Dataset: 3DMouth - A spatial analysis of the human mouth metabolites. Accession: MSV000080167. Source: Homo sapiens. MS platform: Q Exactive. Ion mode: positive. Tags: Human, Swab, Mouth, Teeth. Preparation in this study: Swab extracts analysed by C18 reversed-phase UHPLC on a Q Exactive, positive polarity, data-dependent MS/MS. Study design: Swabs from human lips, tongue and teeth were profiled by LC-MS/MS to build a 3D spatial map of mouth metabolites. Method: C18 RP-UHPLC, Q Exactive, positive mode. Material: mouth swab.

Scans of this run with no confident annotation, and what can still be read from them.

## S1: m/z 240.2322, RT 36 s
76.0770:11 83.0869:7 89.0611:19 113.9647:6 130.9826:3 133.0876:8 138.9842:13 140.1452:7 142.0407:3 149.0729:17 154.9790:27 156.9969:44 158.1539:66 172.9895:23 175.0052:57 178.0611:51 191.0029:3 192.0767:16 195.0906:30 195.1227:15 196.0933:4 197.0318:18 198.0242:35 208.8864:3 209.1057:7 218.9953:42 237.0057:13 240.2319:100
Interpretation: C15H30NO+; most likely C15H29NO as [M+H]+. No structure assigned. Much of the strong signal is not assigned to this ion.

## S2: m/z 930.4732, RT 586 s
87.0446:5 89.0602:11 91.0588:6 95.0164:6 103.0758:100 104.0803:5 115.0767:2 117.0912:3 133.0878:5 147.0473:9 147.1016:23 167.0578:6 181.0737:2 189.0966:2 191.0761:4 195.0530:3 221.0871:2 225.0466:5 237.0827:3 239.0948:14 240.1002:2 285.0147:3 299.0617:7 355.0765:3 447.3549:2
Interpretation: By mass alone: 89.0602 C4H9O2+, 87.0446 C4H7O2+.

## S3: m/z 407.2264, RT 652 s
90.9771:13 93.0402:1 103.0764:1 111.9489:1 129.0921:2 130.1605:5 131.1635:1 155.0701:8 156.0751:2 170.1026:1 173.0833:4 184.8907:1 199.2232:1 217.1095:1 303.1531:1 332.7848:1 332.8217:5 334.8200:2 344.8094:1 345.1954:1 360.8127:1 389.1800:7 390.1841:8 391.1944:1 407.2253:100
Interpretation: Best ion formula, uncertain: C17H36NaO9+. Another ion of the same compound would help confirm this.

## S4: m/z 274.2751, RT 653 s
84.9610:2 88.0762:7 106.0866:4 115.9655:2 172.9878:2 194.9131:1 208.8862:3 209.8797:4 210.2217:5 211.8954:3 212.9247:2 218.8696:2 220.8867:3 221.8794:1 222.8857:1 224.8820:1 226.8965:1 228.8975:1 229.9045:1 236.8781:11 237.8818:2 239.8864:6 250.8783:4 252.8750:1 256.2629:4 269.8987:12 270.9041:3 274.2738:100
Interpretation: Ion formula C16H36NO2+; adduct and structure open. This scan alone may not settle the call.
